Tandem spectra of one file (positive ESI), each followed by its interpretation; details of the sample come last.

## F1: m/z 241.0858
241.0858 999 C15H13O3+ (precursor) | 137.0232 656 C7H5O3+ | 131.0491 438 C9H7O+ |
195.0802 124 C14H11O+ (CH2O2 lost) | 226.0622 96 C14H10O3+• | 103.0542 81 C8H7+ |
223.0752 80 C15H11O2+ (H2O lost) | 163.0389 72 C9H7O3+ (C6H6 lost) | 171.0803 35 C12H11O+ (C3H2O2 lost) |
155.0853 35 C12H11+ (C3H2O3 lost)
-> Likely 7-Hydroxyflavanone, O=C1CC(c2ccccc2)Oc2cc(O)ccc21 or a close isomer (C15H12O3, [M+H]+). (p = 0.71). Observed at 938 s.
Candidates for C15H12O3 [M+H]+, with the chance of each: 14% 7-Hydroxyflavanone, O=C1CC(c2ccccc2)Oc2cc(O)ccc21; 12% 6-Hydroxyflavanone, O=C1CC(c2ccccc2)Oc2ccc(O)cc21; 8% 2',4'-Dihydroxychalcone, O=C(C=Cc1ccccc1)c1ccc(O)cc1O; 66% other

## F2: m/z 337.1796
281.1170 999 C18H17O3+ (C4H8 lost) | 145.1012 602 C11H13+ | 337.1791 429 C22H25O3+ (precursor) |
193.0856 194 C11H13O3+ | 64.9777 158 | 91.0542 135 C7H7+ |
251.1071 107 C17H15O2+ (C5H10O lost) | 117.0698 69 C9H9+ | 233.1176 59 C14H17O3+ |
208.0880 57
-> Ion formula probably C22H25O3+. (p = 0.85). Observed at 947 s.
Candidates, with the chance of each: 9% Tephrowatsin A, COc1cc(OC)c2c(c1CC=C(C)C)OC(c1ccccc1)CC2O as [M+H-H2O]+; 4% Tephrowatsin B, COc1cc(OC)c(CC=C(C)C)c2c1C=CC(c1ccccc1)O2 as [M+H]+; 87% other

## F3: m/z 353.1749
193.0494 999 C10H9O4+ | 297.1119 448 C18H17O4+ (C4H8 lost) | 211.0599 203 |
353.1740 57 C22H25O4+ (precursor) | 163.0388 32
-> Ion C22H25O4+, likely [M+H]+ of C22H24O4; structure open. (p = 0.71). Observed at 985 s.

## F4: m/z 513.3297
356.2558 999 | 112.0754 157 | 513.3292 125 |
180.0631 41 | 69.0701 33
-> By mass alone: 112.0754 C6H10NO+. Candidate ion formulas, none certain: C28H46N2NaO5+, score 0.18. Observed at 989 s.

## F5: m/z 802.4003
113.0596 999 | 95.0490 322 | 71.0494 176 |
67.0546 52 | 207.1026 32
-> By mass alone: 113.0596 C6H9O2+, 95.0490 C6H7O+, 71.0494 C4H7O+, 67.0546 C5H7+. Observed at 1005 s.

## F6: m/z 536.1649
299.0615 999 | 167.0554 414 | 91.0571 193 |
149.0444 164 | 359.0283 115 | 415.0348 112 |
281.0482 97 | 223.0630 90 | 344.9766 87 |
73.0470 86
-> Reads as siloxane background ion. (p = 0.95). Observed at 1157 s.

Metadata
MS platform: Q Exactive
Preparation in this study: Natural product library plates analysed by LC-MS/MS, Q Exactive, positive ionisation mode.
Sample metadata: material: natural product library plate; method: Q Exactive, positive mode
Dataset: NIH NPAC ACONN Natural Products - Q-Exactive - Positive
